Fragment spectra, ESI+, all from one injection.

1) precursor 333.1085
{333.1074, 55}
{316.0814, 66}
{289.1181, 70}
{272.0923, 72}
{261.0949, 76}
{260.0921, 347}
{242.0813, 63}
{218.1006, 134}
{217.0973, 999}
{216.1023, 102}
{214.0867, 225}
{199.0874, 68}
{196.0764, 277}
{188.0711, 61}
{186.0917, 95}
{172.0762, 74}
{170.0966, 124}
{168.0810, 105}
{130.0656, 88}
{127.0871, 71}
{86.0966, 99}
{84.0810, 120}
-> Reads as metal adduct ion. Confidence 0.56. Eluted at 2.3 min.

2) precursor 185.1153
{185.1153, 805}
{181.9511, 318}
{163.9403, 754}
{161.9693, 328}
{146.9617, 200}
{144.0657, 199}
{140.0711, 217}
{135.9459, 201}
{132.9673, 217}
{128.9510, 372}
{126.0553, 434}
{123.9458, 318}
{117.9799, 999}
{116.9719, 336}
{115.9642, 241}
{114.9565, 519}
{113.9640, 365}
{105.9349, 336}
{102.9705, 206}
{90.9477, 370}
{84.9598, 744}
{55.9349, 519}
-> Tentative composition C8H18NaO3+. This ion alone may not settle the call. Some main peaks are unassigned, so the spectrum may be mixed. Eluted at 1.2 min.

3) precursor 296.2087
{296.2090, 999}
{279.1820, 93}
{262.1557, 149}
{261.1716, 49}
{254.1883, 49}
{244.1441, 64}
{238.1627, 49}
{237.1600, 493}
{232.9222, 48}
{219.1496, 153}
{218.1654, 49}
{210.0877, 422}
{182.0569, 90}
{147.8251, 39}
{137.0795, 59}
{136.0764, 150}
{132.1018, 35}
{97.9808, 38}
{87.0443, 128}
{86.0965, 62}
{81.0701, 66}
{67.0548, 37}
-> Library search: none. No formula scored well. Mass differences fit NH3 to 279.1820. Fragments with one fitting formula: 132.1018 C6H14NO2+, 87.0443 C4H7O2+, 86.0965 C5H12N+, 81.0701 C6H9+. Eluted at 1.4 min.

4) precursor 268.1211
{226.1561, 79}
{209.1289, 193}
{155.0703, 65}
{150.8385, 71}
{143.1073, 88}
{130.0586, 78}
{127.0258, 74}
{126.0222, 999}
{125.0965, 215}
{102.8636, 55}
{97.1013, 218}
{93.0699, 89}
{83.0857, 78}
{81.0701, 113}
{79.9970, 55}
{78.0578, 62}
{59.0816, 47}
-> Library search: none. Candidate ion formulas, none certain: C12H19N3O2P+ (score 0.11, explains 61%). Fragments with one fitting formula: 143.1073 C8H15O2+, 125.0965 C8H13O+, 97.1013 C7H13+, 93.0699 C7H9+, 83.0857 C6H11+, 81.0701 C6H9+. Eluted at 1.3 min.

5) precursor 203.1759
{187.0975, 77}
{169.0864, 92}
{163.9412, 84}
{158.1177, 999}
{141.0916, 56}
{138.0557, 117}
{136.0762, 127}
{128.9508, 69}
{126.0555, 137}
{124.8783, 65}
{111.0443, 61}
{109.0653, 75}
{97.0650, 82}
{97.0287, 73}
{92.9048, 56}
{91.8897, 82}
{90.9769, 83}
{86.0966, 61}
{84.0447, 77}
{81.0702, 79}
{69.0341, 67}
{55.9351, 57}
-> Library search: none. Candidate ion formulas, none certain: C10H23N2O2+ (score 0.10, explains 49%). Mass differences fit C2H7N to 158.1177. Fragments with one fitting formula: 158.1177 C8H16NO2+, 86.0966 C5H12N+, 81.0702 C6H9+. Eluted at 2.1 min.

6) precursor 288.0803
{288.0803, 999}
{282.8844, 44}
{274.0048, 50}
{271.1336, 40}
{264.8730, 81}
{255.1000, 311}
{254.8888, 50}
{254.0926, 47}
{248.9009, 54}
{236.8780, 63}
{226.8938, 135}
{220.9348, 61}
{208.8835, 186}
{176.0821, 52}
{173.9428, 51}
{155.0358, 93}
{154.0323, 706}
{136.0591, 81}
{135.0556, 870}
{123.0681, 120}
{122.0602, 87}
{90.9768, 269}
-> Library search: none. Candidate ion formulas, none certain: C14H14N3O2S+ (score 0.73, explains 47%). The first would be C14H13N3O2S as [M+H]+. If C14H14N3O2S+: assigned ions: 254.0926 C14H12N3O2+, 176.0821 C9H10N3O+, 154.0323 C7H8NOS+, 135.0556 C7H7N2O+, 122.0602 C7H8NO+. Eluted at 1.5 min.

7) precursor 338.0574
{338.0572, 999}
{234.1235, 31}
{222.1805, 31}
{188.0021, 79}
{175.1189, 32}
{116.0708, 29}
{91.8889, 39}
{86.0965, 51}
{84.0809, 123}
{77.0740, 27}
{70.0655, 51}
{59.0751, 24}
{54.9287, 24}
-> The ion is C15H13N3NaO3S+. This ion alone may not settle the call. Eluted at 2.1 min.

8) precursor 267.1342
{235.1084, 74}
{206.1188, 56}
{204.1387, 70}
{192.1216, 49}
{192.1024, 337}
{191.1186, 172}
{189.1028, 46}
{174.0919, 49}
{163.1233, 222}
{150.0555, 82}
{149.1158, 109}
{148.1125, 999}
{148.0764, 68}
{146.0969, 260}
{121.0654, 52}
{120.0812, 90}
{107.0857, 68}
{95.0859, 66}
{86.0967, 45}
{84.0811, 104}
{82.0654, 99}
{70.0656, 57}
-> Tentative composition C13H19N2O4+. Confidence 0.66. Eluted at 2.3 min.
Peak formulas, by exact mass: 70.0656 C4H8N+ (loss of C9H11NO4) | 82.0654 C5H8N+ (loss of C8H11NO4) | 84.0811 C5H10N+ (loss of C8H9NO4) | 86.0967 C5H12N+ (loss of C8H7NO4) | 95.0859 C7H11+ (loss of C6H8N2O4) | 107.0857 C8H11+ (loss of C5H8N2O4) | 120.0812 C8H10N+ (loss of C5H9NO4) | 121.0654 C8H9O+ (loss of C5H10N2O3) | 146.0969 C10H12N+ (loss of C3H7NO4) | 148.0764 C9H10NO+ (loss of C4H9NO3) | 148.1125 C10H14N+ (loss of C3H5NO4) | 150.0555 C8H8NO2+ (loss of C5H11NO2) | 163.1233 C10H15N2+ (loss of C3H4O4) | 174.0919 C11H12NO+ (loss of C2H7NO3) | 189.1028 C11H13N2O+ (loss of C2H6O3) | 191.1186 C11H15N2O+ (loss of C2H4O3) | 192.1024 C11H14NO2+ (loss of C2H5NO2) | 206.1188 C12H16NO2+ (loss of CH3NO2) | 235.1084 C12H15N2O3+ (loss of CH4O)

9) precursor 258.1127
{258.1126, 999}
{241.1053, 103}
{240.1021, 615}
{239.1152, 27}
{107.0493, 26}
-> Likely formula C15H15NO3 ([M+H]+, ion C15H16NO3+). Confidence 0.75. Eluted at 2.4 min.
Peak formulas, by exact mass: 107.0493 C7H7O+ (loss of C8H9NO2) | 240.1021 C15H14NO2+ (loss of H2O) | 258.1126 precursor
Candidates for C15H15NO3 [M+H]+, with the chance of each: N-[bis(4-methoxyphenyl)methylidene]hydroxylamine, COc1ccc(C(=NO)c2ccc(OC)cc2)cc1 (13%) | other (87%)

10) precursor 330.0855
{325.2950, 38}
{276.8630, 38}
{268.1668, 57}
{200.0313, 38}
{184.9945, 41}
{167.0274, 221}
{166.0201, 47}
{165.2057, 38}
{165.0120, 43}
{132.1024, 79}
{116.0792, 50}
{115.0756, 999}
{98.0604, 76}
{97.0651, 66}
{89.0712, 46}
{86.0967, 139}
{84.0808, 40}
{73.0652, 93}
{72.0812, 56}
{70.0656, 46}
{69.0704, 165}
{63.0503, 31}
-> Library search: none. No formula scored well. Fragments with one fitting formula: 132.1024 C6H14NO2+, 115.0756 C6H11O2+, 98.0604 C5H8NO+, 97.0651 C6H9O+, 86.0967 C5H12N+, 73.0652 C4H9O+, 72.0812 C4H10N+, 69.0704 C5H9+. Eluted at 0.9 min.

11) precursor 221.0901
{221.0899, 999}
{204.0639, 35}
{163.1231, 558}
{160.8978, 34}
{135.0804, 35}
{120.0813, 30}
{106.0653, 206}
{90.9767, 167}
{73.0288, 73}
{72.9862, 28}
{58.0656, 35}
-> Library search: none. No formula scored well. Fragments with one fitting formula: 135.0804 C9H11O+, 120.0813 C8H10N+, 106.0653 C7H8N+, 73.0288 C3H5O2+, 58.0656 C3H8N+. Eluted at 2.0 min.

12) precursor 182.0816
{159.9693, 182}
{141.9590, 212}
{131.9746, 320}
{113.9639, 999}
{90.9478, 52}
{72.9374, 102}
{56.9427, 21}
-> Tentative composition C9H12NO3+. This ion alone may not settle the call. Some main peaks are unassigned, so the spectrum may be mixed. Eluted at 1.1 min.

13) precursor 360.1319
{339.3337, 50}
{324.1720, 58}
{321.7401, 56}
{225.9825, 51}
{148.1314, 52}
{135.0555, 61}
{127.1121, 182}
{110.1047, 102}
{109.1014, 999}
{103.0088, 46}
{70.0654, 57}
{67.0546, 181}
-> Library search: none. No formula scored well. Fragments with one fitting formula: 127.1121 C8H15O+, 109.1014 C8H13+, 70.0654 C4H8N+, 67.0546 C5H7+. Eluted at 1.2 min.

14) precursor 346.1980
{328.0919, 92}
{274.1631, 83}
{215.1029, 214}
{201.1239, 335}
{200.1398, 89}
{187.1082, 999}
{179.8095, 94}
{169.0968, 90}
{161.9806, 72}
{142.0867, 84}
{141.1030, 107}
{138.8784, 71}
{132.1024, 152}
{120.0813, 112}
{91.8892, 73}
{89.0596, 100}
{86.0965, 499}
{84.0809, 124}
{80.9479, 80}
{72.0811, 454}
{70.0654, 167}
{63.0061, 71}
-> [M+H]+ of C15H27N3O6; a weak lead is Asp-Val-Leu, CC(C)CC(NC(=O)C(NC(=O)C(N)CC(=O)O)C(C)C)C(=O)O or something close to it. Class: Polypeptides. Confidence 0.50. Eluted at 2.1 min.
Peak formulas, by exact mass: 70.0654 C4H8N+ | 72.0811 C4H10N+ | 84.0809 C5H10N+ | 86.0965 C5H12N+ | 89.0596 C4H9O2+ | 120.0813 C8H10N+ | 132.1024 C6H14NO2+ | 141.1030 C7H13N2O+ | 142.0867 C7H12NO2+ | 169.0968 C8H13N2O2+ (loss of C7H15NO4) | 187.1082 C8H15N2O3+ (loss of C7H13NO3) | 200.1398 C9H18N3O2+ (loss of C6H10O4) | 201.1239 C9H17N2O3+ (loss of C6H11NO3) | 215.1029 C9H15N2O4+ (loss of C6H13NO2)
Candidates for C15H27N3O6 [M+H]+, with the chance of each: Asp-Val-Leu, CC(C)CC(NC(=O)C(NC(=O)C(N)CC(=O)O)C(C)C)C(=O)O (29%) | Asp-Val-Ile, CCC(C)C(NC(=O)C(NC(=O)C(N)CC(=O)O)C(C)C)C(=O)O (12%) | other (59%)

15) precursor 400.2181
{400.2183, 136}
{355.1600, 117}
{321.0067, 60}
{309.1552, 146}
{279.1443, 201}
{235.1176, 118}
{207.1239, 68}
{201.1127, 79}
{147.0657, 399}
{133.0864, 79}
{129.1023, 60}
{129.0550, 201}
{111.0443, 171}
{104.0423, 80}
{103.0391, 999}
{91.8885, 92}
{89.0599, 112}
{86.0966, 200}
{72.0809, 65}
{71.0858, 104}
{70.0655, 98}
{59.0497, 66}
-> Likely formula C16H30O10 ([M+NH4]+, ion C16H34NO10+). Class: Carboxylic acids and derivatives. Confidence 0.78. Eluted at 2.3 min.
Peak formulas, by exact mass: 59.0497 C3H7O+ | 71.0858 C5H11+ | 89.0599 C4H9O2+ | 103.0391 C4H7O3+ | 111.0443 C6H7O2+ | 129.0550 C6H9O3+ | 133.0864 C6H13O3+ | 147.0657 C6H11O4+ | 201.1127 C10H17O4+ (loss of C6H17NO6) | 207.1239 C9H19O5+ (loss of C7H15NO5) | 235.1176 C10H19O6+ (loss of C6H15NO4) | 279.1443 C12H23O7+ (loss of C4H11NO3) | 309.1552 C13H25O8+ (loss of C3H9NO2) | 355.1600 C14H27O10+ (loss of C2H7N) | 400.2183 precursor
Candidates for C16H30O10 [M+NH4]+, with the chance of each: COC(=O)CCOCCOCCOCCOCCOCCOCC(=O)O (10%) | CCOC(=O)COCCOCCOCCOCCOCCOCC(=O)O (in silico) (7%) | other (83%)

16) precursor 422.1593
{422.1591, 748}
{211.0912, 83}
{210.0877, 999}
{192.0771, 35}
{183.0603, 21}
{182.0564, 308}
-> [M+H]+ of C19H24ClN5O4; best candidate, uncertain: O=c1n(CCCN2CCN(c3ccc(O)c(Cl)c3)CC2)nc2n1C=CC(O)C2O. Confidence 0.50. Eluted at 1.4 min.
Peak formulas, by exact mass: 182.0564 C7H8N3O3+ | 210.0877 C9H12N3O3+ | 422.1591 precursor
Candidates for C19H24ClN5O4 [M+H]+, with the chance of each: O=c1n(CCCN2CCN(c3ccc(O)c(Cl)c3)CC2)nc2n1C=CC(O)C2O (50%) | other (50%)

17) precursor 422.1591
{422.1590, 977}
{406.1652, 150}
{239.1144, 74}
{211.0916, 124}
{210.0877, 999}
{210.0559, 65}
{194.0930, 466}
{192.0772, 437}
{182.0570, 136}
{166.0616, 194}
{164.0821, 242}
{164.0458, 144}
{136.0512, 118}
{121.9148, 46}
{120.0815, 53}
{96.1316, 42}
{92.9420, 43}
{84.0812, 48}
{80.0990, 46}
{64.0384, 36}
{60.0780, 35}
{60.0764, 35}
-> [M+H]+ of C19H24ClN5O4; best candidate, uncertain: O=c1n(CCCN2CCN(c3ccc(O)c(Cl)c3)CC2)nc2n1C=CC(O)C2O. Class: Diazinanes. Confidence 0.60. Eluted at 1.9 min.
Peak formulas, by exact mass: 84.0812 C5H10N+ | 120.0815 C8H10N+ | 136.0512 C6H6N3O+ | 164.0458 C7H6N3O2+ | 164.0821 C8H10N3O+ | 166.0616 C7H8N3O2+ | 182.0570 C7H8N3O3+ | 192.0772 C9H10N3O2+ | 194.0930 C9H12N3O2+ | 210.0559 C13H8NO2+ | 210.0877 C9H12N3O3+ | 239.1144 C10H15N4O3+ (loss of C9H10ClNO) | 422.1590 precursor
Candidates for C19H24ClN5O4 [M+H]+, with the chance of each: O=c1n(CCCN2CCN(c3ccc(O)c(Cl)c3)CC2)nc2n1C=CC(O)C2O (60%) | other (40%)

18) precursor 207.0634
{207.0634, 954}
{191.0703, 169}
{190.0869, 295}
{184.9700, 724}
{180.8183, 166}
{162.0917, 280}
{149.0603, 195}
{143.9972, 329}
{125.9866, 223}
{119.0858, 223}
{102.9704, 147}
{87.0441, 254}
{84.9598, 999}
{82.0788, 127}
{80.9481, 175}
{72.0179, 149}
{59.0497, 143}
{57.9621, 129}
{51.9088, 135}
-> Tentative composition C9H12NaO4+. This ion alone may not settle the call. Eluted at 2.2 min.

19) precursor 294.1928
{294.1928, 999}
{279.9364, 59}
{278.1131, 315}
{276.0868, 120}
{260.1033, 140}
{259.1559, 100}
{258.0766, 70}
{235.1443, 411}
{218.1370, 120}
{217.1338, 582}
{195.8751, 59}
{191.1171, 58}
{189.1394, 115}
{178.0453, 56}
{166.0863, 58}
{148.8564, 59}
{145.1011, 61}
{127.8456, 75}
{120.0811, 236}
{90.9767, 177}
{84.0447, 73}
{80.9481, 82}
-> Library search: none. No formula scored well. Mass differences fit H2O + NH3 to 259.1559. Fragments with one fitting formula: 145.1011 C11H13+, 120.0811 C8H10N+, 84.0447 C4H6NO+. Often a marker: 120.0811 (phenylalanine immonium); isomers are possible. Eluted at 1.8 min.

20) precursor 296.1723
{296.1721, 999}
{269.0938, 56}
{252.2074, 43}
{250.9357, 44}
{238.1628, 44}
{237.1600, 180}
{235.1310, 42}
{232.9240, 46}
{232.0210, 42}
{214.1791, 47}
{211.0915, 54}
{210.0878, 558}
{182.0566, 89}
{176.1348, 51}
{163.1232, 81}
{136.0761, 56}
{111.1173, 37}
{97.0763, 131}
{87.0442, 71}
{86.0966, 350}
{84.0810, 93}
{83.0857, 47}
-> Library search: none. Candidate ion formulas, none certain: C13H22N5O3+ (score 0.11, explains 67%). Fragments with one fitting formula: 163.1232 C10H15N2+, 136.0761 C8H10NO+, 111.1173 C8H15+, 97.0763 C5H9N2+, 87.0442 C4H7O2+, 86.0966 C5H12N+, 84.0810 C5H10N+, 83.0857 C6H11+. Often a marker: 86.0966 (leucine or isoleucine immonium), 84.0810 (lysine or pipecolate immonium); isomers are possible. Eluted at 1.3 min.

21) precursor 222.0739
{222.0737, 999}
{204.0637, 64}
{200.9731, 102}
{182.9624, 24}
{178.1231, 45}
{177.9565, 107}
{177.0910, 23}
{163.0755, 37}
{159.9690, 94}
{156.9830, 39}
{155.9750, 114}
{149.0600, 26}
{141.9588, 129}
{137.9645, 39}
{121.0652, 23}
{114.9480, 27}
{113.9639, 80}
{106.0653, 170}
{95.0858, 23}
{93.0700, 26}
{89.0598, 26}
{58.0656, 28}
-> Tentative composition C9H13NNaO4+. This ion alone may not settle the call. Eluted at 1.5 min.

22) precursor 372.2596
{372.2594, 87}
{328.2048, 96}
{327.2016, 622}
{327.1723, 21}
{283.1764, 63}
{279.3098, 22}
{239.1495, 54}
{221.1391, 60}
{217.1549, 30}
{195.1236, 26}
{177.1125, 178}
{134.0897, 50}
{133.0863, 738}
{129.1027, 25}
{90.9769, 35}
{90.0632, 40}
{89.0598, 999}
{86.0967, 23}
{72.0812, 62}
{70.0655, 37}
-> Likely formula C16H34O8 ([M+NH4]+, ion C16H38NO8+). Class: Organooxygen compounds. Confidence 0.87. Eluted at 2.2 min.
Peak formulas, by exact mass: 89.0598 C4H9O2+ | 133.0863 C6H13O3+ | 177.1125 C8H17O4+ (loss of C8H21NO4) | 239.1495 C10H23O6+ (loss of C6H15NO2) | 283.1764 C12H27O7+ (loss of C4H11NO) | 327.2016 C14H31O8+ (loss of C2H7N) | 372.2594 precursor
Candidates for C16H34O8 [M+NH4]+, with the chance of each: CCOCCOCCOCCOCCOCCOCCOCCO (30%) | CCC(O)COCCOCCOCCOCCOCCOCCO (5%) | other (65%)

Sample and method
Organism: Homo sapiens
Mass spectrometer: Q Exactive
Preparation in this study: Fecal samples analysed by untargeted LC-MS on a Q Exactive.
Material: feces
Clinical group: inflammatory bowel disease
Data set: IBD Stool Samples Metabolomics
Repository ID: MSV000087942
